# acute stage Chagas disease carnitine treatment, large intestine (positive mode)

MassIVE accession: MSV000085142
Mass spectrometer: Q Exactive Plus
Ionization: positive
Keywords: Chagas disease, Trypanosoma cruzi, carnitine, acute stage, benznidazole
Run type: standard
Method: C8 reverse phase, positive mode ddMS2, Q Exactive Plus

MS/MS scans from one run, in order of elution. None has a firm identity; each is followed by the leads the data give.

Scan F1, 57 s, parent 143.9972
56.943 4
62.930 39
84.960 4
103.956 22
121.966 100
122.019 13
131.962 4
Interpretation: Reads as inorganic or metal-containing ion. Estimated probability 0.80.

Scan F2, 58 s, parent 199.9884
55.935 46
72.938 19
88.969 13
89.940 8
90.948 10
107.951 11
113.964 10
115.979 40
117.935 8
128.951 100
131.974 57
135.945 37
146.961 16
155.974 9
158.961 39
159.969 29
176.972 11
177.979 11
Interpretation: Reads as inorganic or metal-containing ion. Estimated probability 0.80.

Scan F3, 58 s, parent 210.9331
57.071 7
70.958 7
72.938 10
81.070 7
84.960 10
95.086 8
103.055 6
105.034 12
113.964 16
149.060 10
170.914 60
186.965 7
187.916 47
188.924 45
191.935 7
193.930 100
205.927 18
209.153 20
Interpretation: No formula scored well. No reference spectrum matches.

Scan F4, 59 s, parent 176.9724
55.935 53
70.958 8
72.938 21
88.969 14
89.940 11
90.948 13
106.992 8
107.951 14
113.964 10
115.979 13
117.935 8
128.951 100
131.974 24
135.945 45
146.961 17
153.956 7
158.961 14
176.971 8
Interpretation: Reads as inorganic or metal-containing ion. Estimated probability 0.80.

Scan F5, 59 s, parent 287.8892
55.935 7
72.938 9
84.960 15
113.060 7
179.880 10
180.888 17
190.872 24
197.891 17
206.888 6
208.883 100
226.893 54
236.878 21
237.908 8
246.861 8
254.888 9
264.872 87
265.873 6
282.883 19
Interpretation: Reads as inorganic or metal-containing ion. Estimated probability 0.80.

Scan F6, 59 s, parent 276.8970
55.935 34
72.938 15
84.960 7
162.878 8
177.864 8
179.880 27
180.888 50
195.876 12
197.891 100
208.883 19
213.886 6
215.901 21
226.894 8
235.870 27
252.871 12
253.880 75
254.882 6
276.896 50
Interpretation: Reads as inorganic or metal-containing ion. Estimated probability 0.80.

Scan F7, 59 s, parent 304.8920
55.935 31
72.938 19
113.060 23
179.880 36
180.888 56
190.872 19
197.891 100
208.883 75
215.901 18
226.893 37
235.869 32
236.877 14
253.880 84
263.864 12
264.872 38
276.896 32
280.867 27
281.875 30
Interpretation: Reads as inorganic or metal-containing ion. Estimated probability 0.80.

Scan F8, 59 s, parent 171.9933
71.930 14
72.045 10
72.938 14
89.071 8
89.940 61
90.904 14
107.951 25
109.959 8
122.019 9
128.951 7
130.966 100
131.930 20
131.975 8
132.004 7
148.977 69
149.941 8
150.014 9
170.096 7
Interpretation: Reads as inorganic or metal-containing ion. Estimated probability 0.80.

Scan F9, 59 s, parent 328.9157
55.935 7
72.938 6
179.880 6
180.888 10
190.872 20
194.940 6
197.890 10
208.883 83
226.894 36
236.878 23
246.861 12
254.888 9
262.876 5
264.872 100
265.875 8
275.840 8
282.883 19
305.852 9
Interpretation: Reads as inorganic or metal-containing ion. Estimated probability 0.80.

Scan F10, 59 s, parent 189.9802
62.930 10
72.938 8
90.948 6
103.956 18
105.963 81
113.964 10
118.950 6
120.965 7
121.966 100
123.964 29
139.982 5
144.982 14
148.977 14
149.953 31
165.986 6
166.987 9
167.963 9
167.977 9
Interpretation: Reads as inorganic or metal-containing ion. Estimated probability 0.80.

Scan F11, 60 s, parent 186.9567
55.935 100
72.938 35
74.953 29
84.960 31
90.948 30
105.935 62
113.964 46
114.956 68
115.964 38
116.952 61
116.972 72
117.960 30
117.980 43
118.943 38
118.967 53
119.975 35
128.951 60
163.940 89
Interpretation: Reads as inorganic or metal-containing ion. Estimated probability 0.80.

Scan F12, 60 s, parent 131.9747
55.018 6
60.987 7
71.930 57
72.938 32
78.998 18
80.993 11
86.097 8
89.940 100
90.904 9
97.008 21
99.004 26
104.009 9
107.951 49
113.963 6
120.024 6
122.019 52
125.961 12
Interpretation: No formula scored well. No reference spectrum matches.

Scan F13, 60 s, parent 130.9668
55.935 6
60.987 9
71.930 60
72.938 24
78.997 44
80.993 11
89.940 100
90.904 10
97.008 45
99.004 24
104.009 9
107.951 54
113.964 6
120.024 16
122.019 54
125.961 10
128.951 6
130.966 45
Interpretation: Likely iron adduct ion: FeC2H5NO2+. Estimated probability 0.97.

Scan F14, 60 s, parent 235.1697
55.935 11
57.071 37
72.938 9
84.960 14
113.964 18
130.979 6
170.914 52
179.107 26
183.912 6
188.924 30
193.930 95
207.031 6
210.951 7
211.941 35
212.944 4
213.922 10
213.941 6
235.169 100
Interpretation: C15H23O2+; most likely C15H22O2 as [M+H]+. No structure assigned. Some main peaks are unassigned, so the spectrum may be mixed.

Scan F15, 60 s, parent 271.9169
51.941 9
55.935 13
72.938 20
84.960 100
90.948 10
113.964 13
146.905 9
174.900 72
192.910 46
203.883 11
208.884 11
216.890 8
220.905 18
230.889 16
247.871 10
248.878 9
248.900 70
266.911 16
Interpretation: Reads as inorganic or metal-containing ion. Estimated probability 0.80.

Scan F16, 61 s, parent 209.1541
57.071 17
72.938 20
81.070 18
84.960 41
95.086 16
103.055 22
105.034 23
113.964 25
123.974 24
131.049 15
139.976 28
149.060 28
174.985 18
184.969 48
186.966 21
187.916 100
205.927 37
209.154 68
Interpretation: Best ion formula, uncertain: C13H21O2+. A better scan would help confirm this. Some main peaks are unassigned, so the spectrum may be mixed.

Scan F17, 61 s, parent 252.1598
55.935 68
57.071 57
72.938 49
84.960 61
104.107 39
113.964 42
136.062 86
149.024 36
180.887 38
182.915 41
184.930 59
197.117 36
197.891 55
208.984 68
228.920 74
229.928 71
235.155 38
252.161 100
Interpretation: Best ion formula, uncertain: C14H22NO3+. Some main peaks are unassigned, so the spectrum may be mixed.

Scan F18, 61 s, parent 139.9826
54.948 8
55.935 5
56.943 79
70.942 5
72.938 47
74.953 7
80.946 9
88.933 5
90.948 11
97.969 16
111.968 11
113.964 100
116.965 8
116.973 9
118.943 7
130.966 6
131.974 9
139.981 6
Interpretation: Reads as inorganic or metal-containing ion. Estimated probability 0.80.

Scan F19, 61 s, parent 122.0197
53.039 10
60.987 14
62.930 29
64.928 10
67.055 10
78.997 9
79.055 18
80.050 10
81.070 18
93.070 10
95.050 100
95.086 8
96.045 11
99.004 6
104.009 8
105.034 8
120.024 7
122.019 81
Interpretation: No formula scored well. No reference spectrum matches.

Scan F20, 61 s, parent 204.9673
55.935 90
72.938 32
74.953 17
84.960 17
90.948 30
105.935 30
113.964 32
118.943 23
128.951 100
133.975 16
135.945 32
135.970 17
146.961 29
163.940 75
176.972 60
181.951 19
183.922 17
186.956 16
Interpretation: Reads as inorganic or metal-containing ion. Estimated probability 0.80.

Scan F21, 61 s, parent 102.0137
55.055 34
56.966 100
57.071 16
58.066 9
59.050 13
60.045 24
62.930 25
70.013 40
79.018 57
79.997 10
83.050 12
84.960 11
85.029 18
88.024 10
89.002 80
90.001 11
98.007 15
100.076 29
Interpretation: No formula scored well. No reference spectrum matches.

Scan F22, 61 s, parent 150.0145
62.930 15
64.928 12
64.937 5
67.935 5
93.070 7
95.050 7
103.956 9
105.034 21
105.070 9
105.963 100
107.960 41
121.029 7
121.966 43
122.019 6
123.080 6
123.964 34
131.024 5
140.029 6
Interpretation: No formula scored well. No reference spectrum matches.

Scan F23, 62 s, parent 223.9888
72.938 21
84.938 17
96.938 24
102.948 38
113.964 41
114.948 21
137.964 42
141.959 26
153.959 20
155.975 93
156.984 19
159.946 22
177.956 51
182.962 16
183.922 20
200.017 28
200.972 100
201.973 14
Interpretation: Reads as inorganic or metal-containing ion. Estimated probability 0.80.

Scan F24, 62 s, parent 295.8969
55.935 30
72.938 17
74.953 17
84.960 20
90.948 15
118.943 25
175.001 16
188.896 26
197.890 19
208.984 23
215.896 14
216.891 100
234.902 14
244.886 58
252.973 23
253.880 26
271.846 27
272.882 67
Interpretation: Reads as inorganic or metal-containing ion. Estimated probability 0.80.

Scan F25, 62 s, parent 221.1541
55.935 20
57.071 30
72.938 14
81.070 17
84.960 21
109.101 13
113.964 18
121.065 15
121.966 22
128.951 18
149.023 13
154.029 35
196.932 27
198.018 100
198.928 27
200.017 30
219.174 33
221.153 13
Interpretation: C14H21O2+; most likely C14H20O2 as [M+H]+. No structure assigned. Some main peaks are unassigned, so the spectrum may be mixed.
